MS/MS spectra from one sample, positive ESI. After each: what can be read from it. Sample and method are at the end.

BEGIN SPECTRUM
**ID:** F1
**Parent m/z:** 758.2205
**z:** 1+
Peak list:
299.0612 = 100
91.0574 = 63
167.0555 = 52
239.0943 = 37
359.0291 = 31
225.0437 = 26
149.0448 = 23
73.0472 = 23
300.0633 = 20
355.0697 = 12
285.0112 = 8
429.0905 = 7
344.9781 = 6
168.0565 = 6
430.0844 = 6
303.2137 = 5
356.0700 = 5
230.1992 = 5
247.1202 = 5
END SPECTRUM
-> Likely siloxane background ion. (p = 0.95). RT = 12 s

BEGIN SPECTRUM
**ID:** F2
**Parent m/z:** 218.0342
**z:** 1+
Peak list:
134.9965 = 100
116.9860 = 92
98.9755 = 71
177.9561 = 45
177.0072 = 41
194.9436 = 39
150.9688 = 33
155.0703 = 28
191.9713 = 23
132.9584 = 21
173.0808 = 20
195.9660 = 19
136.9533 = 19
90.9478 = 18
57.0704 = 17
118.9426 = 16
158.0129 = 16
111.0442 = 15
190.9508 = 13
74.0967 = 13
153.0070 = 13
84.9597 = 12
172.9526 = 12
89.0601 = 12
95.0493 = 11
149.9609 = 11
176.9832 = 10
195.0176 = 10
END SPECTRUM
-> Losses from the precursor: C2H4O2 to 158.0129. Low-mass fragments fit 89.0601 C4H9O2+, 57.0704 C4H9+. RT = 12 s

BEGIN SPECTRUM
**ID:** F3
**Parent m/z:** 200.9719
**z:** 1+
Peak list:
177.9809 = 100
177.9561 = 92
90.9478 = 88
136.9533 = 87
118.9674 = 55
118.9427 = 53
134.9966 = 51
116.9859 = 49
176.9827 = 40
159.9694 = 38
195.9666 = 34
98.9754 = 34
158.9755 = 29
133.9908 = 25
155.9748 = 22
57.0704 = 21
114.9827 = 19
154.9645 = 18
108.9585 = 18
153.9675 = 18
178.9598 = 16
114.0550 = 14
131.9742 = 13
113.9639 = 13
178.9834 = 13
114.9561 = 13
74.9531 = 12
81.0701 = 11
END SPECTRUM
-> Likely inorganic or metal-containing ion. (p = 0.80). RT = 12 s

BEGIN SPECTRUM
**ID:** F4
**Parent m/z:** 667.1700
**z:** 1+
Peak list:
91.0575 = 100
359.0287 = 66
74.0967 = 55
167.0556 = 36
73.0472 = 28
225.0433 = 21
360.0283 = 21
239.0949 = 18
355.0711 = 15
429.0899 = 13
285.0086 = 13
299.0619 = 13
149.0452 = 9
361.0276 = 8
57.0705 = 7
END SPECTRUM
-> Likely siloxane background ion. (p = 0.95). RT = 14 s

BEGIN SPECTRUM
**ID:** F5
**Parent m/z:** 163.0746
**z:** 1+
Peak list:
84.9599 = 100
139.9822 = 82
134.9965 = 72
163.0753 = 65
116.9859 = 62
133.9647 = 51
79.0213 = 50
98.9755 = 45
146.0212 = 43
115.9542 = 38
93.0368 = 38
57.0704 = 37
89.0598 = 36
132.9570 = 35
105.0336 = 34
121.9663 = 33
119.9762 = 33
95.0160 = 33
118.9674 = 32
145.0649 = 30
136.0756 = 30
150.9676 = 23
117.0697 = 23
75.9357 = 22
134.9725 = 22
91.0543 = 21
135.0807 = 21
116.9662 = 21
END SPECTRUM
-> Best ion formula, uncertain: C10H11O2+. The call may need more than this one scan. Much of the strong signal is not assigned to this ion. RT = 16 s

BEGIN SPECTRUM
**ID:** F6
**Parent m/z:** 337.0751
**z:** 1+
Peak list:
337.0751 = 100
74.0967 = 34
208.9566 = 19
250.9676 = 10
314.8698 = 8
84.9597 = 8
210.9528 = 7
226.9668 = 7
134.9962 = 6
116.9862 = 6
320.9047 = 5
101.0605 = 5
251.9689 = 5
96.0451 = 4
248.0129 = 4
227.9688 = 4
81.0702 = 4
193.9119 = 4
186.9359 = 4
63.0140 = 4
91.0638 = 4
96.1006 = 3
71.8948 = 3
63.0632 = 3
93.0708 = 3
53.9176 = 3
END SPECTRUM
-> Low-mass fragments fit 101.0605 C5H9O2+, 96.0451 C5H6NO+, 93.0708 C7H9+, 81.0702 C6H9+, 74.0967 C4H12N+. RT = 13 s

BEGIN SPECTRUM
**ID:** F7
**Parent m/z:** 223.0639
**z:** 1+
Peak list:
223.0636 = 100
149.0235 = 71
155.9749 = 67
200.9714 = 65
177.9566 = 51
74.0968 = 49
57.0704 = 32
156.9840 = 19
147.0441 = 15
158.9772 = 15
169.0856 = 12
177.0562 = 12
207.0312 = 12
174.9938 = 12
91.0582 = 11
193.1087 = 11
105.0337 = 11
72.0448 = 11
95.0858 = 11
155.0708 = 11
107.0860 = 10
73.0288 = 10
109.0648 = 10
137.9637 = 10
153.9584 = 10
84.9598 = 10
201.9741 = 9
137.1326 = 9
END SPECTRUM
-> Likely inorganic or metal-containing ion. This scan alone may not settle the call. (p = 0.73). RT = 15 s

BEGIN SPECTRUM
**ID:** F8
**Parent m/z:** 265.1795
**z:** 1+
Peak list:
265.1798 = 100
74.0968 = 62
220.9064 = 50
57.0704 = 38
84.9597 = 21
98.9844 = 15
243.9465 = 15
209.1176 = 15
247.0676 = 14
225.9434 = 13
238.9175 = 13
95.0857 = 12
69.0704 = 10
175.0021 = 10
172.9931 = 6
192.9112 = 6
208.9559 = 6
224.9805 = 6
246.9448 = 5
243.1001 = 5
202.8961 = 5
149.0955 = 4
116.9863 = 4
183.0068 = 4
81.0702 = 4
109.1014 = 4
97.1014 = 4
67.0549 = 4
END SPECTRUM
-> Best ion formula, uncertain: C16H25O3+. Much of the strong signal is not assigned to this ion. RT = 14 s

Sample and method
Mass spectrometer: Q Exactive
Preparation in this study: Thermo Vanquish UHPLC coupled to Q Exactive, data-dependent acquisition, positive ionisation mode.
Run details: method: Q Exactive, Vanquish, DDA, positive mode
Title: cyclic peptide 94NPD2 - positive mode
Tags: gnps
Repository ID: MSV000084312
